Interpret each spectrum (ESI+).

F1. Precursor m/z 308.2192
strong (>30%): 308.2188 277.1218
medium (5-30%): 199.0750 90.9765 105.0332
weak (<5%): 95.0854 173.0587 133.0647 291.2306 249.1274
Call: Composition C16H31NNaO3+; not identified further. Another ion of the same compound would help confirm this. tR 10.0 min.

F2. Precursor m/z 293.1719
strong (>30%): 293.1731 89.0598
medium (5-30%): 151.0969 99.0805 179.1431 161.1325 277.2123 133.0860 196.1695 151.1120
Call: Likely formula C15H26O4 ([M+Na]+, ion C15H26NaO4+). Another ion of the same compound would help confirm this. Confidence 0.82. tR 10.0 min.
Fragment ions: 293.1731 C15H26NaO4+ (precursor); 179.1431 C12H19O+; 161.1325 C12H17+; 151.1120 C10H15O+; 151.0969 C6H15O4+; 99.0805 C6H11O+

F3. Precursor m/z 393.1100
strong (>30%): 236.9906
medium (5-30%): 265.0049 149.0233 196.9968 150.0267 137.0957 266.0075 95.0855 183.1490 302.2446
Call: Small ions: 95.0855 C7H11+. Formula: undetermined. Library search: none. tR 10.1 min.

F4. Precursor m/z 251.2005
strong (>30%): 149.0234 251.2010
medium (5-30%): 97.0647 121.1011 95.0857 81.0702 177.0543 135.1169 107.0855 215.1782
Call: Composition C16H27O2+; not identified further. Confidence 0.99. tR 10.0 min.
Fragment ions: 251.2010 C16H27O2+ (precursor); 135.1169 C10H15+; 121.1011 C9H13+; 107.0855 C8H11+; 97.0647 C6H9O+; 95.0857 C7H11+; 81.0702 C6H9+

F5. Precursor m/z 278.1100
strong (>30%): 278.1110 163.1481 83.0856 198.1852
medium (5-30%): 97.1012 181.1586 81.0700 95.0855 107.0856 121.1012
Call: Best ion formula, uncertain: C12H25BrNO+. Confidence 0.70. tR 10.0 min.
Fragment ions: 278.1110 C12H25BrNO+ (precursor); 198.1852 C12H24NO+ (HBr lost); 121.1012 C9H13+; 107.0856 C8H11+; 97.1012 C7H13+; 95.0855 C7H11+; 83.0856 C6H11+; 81.0700 C6H9+
Structure candidates for C12H24BrNO [M+H]+, most likely first: 12-bromododecanamide, NC(=O)CCCCCCCCCCCBr: 0.37; not listed: 0.63

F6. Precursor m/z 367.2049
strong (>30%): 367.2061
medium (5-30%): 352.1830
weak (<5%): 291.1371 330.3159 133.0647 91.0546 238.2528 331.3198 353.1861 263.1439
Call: Small ions: 91.0546 C7H7+. Formula: undetermined. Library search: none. tR 10.1 min.

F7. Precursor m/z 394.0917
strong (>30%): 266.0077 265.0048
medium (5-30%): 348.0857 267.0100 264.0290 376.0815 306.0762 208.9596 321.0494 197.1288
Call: Neutral losses: CH2O2 to 348.0857. Formula: undetermined. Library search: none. tR 10.0 min.

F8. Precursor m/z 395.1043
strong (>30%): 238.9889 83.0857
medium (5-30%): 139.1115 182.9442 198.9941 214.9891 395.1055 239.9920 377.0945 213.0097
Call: Neutral losses: H2O to 377.0945. Tentative formulas, best first: C22H20O5P+, score 0.56; C23H20ClO4+, score 0.14; C15H24ClN2O6S+, score 0.13. Under C22H20O5P+: fragment formulas: 377.0945 C22H18O4P+, 83.0857 C6H11+. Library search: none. tR 10.1 min.

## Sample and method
Acquired on: Q Exactive
Run details: method: positive mode; run type: blank
Project: Marine DOM Hawaii K-Bay Survey
